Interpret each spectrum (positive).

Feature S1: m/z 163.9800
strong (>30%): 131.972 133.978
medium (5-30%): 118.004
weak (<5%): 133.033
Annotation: Likely inorganic or metal-containing ion. A better scan would help confirm this. Retention 18.6 min.

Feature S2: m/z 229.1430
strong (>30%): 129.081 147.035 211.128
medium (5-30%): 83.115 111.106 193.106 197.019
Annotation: Ion formula probably C12H21O4+. A better scan would help confirm this. Some main peaks are unassigned, so the spectrum may be mixed. Retention 18.5 min.

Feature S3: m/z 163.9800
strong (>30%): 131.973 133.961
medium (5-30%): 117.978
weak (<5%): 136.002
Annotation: Likely inorganic or metal-containing ion. A better scan would help confirm this. Retention 18.5 min.

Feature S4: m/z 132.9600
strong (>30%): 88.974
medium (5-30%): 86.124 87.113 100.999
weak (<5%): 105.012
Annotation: Likely inorganic or metal-containing ion. A better scan would help confirm this. Retention 18.5 min.

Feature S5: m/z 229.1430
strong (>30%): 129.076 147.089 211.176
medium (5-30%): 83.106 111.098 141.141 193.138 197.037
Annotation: Ion formula C12H21O4+; adduct and structure open. A better scan would help confirm this. Some main peaks are unassigned, so the spectrum may be mixed. Retention 18.6 min.

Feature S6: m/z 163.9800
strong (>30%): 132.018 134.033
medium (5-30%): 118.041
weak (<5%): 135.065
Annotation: Likely inorganic or metal-containing ion. A better scan would help confirm this. Retention 18.5 min.

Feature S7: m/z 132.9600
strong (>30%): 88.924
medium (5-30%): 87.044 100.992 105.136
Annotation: Likely inorganic or metal-containing ion. A better scan would help confirm this. Retention 18.5 min.

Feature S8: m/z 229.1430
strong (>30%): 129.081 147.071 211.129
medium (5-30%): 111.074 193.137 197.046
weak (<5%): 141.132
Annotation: Ion formula probably C12H21O4+. A better scan would help confirm this. Retention 18.5 min.

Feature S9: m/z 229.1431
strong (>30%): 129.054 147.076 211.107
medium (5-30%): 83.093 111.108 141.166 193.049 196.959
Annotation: Ion formula probably C12H21O4+. A better scan would help confirm this. Some main peaks are unassigned, so the spectrum may be mixed. Retention 18.6 min.

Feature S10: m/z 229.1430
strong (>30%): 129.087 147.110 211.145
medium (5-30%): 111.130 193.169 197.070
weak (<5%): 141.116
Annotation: Ion formula probably C12H21O4+. A better scan would help confirm this. Some main peaks are unassigned, so the spectrum may be mixed. Retention 18.5 min.

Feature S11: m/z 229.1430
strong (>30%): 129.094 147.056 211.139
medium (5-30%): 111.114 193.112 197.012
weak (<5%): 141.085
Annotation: Ion formula probably C12H21O4+. A better scan would help confirm this. Some main peaks are unassigned, so the spectrum may be mixed. Retention 18.5 min.

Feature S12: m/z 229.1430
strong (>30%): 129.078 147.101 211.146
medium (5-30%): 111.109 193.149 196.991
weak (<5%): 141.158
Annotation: Ion formula C12H21O4+; adduct and structure open. A better scan would help confirm this. Some main peaks are unassigned, so the spectrum may be mixed. Retention 18.5 min.

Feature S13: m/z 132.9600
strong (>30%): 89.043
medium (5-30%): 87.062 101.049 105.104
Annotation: Likely inorganic or metal-containing ion. A better scan would help confirm this. Retention 18.5 min.

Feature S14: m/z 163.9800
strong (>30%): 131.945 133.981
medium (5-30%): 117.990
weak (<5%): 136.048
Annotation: Likely inorganic or metal-containing ion. A better scan would help confirm this. Retention 18.5 min.

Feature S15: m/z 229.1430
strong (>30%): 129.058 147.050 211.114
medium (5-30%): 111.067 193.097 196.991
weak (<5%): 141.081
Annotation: Ion formula probably C12H21O4+. A better scan would help confirm this. Some main peaks are unassigned, so the spectrum may be mixed. Retention 18.5 min.

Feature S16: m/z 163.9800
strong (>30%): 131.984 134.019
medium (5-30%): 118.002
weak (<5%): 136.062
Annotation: Likely inorganic or metal-containing ion. A better scan would help confirm this. Retention 18.5 min.

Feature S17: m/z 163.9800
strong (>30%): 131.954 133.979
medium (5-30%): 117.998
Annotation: Reads as iron adduct ion (FeC6H6NO+). Retention 18.6 min.

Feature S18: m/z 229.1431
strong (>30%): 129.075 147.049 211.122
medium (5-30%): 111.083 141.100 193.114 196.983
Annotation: Ion formula C12H21O4+; adduct and structure open. A better scan would help confirm this. Some main peaks are unassigned, so the spectrum may be mixed. Retention 18.6 min.

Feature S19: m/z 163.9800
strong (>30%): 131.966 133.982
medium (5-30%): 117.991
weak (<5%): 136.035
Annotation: Reads as iron adduct ion (FeC6H6NO+). A better scan would help confirm this. Retention 18.5 min.

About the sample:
Organism: Homo sapiens
Acquired on: LTQ Orbitrap Velos (Thermo Scientific)
Run details: material: maternal plasma
Data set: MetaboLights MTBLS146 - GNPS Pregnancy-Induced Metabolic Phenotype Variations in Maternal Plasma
Keywords: Homo sapiens
